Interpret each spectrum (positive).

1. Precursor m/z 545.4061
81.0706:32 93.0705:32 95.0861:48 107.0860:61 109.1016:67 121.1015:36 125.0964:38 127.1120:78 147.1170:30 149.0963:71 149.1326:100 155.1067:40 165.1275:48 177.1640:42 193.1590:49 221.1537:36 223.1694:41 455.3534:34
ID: By mass alone: 165.1275 C11H17O+, 155.1067 C9H15O2+, 149.1326 C11H17+, 149.0963 C10H13O+, 147.1170 C11H15+, 127.1120 C8H15O+, 125.0964 C8H13O+, 121.1015 C9H13+, 109.1016 C8H13+, 107.0860 C8H11+, 95.0861 C7H11+, 93.0705 C7H9+. Eluted at 2125 s.

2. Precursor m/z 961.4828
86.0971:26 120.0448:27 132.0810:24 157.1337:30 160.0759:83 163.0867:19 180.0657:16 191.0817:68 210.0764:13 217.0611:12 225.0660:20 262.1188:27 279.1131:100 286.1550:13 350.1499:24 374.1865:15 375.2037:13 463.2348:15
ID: By mass alone: 157.1337 C8H17N2O+, 132.0810 C9H10N+. Eluted at 2126 s.

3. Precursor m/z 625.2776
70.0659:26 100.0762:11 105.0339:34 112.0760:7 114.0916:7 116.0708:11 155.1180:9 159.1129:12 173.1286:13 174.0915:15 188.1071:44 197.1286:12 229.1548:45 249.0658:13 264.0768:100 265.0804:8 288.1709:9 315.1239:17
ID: By mass alone: 173.1286 C8H17N2O2+, 159.1129 C7H15N2O2+, 155.1180 C8H15N2O+, 116.0708 C5H10NO2+, 114.0916 C6H12NO+, 112.0760 C6H10NO+, 100.0762 C5H10NO+. Eluted at 2126 s.

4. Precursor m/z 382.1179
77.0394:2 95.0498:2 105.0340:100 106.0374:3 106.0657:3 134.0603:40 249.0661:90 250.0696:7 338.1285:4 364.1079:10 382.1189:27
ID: No annotation. Eluted at 2128 s.

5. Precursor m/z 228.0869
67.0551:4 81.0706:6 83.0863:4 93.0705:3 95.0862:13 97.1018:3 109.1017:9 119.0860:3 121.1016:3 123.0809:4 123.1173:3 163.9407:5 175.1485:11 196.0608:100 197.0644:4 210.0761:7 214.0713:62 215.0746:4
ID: By mass alone: 95.0862 C7H11+. Eluted at 2128 s.

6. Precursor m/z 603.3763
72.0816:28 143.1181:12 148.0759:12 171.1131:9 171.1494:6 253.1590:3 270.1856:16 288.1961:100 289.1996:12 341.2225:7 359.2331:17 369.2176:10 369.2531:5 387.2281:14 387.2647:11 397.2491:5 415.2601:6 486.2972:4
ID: By mass alone: 171.1494 C9H19N2O+, 171.1131 C8H15N2O2+, 143.1181 C7H15N2O+. Eluted at 2128 s.

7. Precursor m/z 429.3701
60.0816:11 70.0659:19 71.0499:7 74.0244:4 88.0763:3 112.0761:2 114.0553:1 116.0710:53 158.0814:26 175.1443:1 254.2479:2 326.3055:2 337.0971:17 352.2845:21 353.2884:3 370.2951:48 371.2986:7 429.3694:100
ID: By mass alone: 158.0814 C7H12NO3+, 116.0710 C5H10NO2+, 88.0763 C4H10NO+. Eluted at 2129 s.

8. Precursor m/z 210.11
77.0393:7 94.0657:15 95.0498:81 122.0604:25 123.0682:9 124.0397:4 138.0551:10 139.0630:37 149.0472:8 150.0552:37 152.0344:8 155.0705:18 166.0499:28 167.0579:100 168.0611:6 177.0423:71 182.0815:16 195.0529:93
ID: By mass alone: 138.0551 C7H8NO2+. Eluted at 2134 s.

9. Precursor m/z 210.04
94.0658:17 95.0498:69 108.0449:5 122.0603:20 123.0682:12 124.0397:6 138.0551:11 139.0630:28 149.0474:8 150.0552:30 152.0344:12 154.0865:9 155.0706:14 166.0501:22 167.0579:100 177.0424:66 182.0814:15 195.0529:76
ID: By mass alone: 138.0551 C7H8NO2+, 124.0397 C6H6NO2+, 122.0603 C7H8NO+, 95.0498 C6H7O+. Eluted at 2135 s.

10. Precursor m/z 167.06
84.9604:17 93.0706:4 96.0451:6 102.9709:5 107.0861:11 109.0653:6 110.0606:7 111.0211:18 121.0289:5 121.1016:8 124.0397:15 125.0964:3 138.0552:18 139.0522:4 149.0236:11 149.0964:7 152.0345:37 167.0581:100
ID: By mass alone: 124.0397 C6H6NO2+, 110.0606 C6H8NO+, 109.0653 C7H9O+. Eluted at 2136 s.

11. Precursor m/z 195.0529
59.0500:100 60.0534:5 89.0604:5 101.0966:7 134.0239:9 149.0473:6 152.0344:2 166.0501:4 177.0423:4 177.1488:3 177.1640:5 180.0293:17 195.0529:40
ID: By mass alone: 89.0604 C4H9O2+. Eluted at 2137 s.

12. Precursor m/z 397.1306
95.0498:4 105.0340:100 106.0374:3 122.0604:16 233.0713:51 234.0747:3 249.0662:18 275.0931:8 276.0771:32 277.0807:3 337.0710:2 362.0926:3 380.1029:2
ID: By mass alone: 122.0604 C7H8NO+. Eluted at 2139 s.

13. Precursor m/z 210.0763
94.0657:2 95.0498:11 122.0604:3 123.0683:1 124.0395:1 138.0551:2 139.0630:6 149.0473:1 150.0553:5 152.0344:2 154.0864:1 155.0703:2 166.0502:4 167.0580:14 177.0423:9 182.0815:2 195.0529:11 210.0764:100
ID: By mass alone: 155.0703 C8H11O3+, 154.0864 C8H12NO2+, 138.0551 C7H8NO2+, 124.0395 C6H6NO2+, 122.0604 C7H8NO+, 95.0498 C6H7O+, 94.0657 C6H8N+. Eluted at 2143 s.

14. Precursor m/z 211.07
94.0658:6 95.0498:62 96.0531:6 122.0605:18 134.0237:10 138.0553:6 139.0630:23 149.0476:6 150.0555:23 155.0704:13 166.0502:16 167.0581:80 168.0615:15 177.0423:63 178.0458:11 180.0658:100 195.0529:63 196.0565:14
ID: By mass alone: 155.0704 C8H11O3+, 138.0553 C7H8NO2+, 122.0605 C7H8NO+, 95.0498 C6H7O+, 94.0658 C6H8N+. Eluted at 2143 s.

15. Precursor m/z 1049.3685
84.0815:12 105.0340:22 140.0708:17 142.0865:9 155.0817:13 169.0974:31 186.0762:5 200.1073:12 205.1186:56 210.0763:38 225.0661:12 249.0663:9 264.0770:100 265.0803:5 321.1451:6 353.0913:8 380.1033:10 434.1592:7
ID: By mass alone: 169.0974 C8H13N2O2+, 155.0817 C7H11N2O2+, 142.0865 C7H12NO2+, 140.0708 C7H10NO2+. Eluted at 2144 s.

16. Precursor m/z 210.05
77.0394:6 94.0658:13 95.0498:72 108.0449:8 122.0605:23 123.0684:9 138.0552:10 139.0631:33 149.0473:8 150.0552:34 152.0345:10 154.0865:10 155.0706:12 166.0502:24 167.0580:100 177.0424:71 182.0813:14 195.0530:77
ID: By mass alone: 155.0706 C8H11O3+, 138.0552 C7H8NO2+, 108.0449 C6H6NO+. Eluted at 2146 s.

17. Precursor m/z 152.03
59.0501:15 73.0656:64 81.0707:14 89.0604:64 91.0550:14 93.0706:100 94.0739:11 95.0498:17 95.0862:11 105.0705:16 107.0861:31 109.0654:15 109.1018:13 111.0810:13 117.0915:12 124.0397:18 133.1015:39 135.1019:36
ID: Unassigned. Eluted at 2148 s.

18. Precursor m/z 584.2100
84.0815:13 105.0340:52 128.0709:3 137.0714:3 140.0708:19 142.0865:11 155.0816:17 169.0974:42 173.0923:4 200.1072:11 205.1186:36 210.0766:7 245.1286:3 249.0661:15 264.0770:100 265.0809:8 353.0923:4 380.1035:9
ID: By mass alone: 169.0974 C8H13N2O2+, 155.0816 C7H11N2O2+, 142.0865 C7H12NO2+, 140.0708 C7H10NO2+. Eluted at 2150 s.

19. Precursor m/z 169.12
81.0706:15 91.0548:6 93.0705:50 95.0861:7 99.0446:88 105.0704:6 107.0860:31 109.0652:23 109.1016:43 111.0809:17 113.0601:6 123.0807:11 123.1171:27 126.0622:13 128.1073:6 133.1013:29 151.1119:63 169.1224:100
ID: By mass alone: 128.1073 C7H14NO+, 123.0807 C8H11O+, 111.0809 C7H11O+, 109.0652 C7H9O+, 95.0861 C7H11+, 93.0705 C7H9+. Eluted at 2153 s.

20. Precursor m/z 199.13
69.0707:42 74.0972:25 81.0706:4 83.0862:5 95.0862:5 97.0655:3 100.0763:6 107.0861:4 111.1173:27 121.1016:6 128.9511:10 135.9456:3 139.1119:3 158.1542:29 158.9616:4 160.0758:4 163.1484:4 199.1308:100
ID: Not annotated. Eluted at 2153 s.

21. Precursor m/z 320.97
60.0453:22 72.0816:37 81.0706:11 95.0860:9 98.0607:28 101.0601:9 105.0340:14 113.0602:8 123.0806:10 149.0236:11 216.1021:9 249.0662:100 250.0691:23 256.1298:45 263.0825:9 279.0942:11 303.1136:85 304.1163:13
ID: By mass alone: 113.0602 C6H9O2+, 101.0601 C5H9O2+, 98.0607 C5H8NO+, 95.0860 C7H11+. Eluted at 2155 s.

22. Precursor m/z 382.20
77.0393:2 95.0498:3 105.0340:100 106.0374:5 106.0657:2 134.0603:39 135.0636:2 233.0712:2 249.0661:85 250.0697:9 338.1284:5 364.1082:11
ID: Not annotated. Eluted at 2163 s.

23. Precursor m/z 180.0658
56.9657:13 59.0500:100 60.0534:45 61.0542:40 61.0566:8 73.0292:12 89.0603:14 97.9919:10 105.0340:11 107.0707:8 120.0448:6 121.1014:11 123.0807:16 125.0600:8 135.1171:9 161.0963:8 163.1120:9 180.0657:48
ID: By mass alone: 125.0600 C7H9O2+. Eluted at 2164 s.

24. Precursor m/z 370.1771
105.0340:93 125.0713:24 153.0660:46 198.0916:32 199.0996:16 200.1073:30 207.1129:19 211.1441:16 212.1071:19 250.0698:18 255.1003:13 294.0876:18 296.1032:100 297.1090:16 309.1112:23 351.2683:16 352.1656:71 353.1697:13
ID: Likely calcium adduct ion: CaC14H31N2O5Na+. Eluted at 2164 s.

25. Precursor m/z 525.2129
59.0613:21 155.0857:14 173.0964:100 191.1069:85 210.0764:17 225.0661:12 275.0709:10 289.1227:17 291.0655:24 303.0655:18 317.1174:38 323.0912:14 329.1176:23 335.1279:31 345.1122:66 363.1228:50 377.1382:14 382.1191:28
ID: By mass alone: 155.0857 C12H11+. Eluted at 2166 s.

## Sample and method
Source: Aspergillus terreus
Mass spectrometer: Q Exactive
Dataset: FAC-MS A terreus
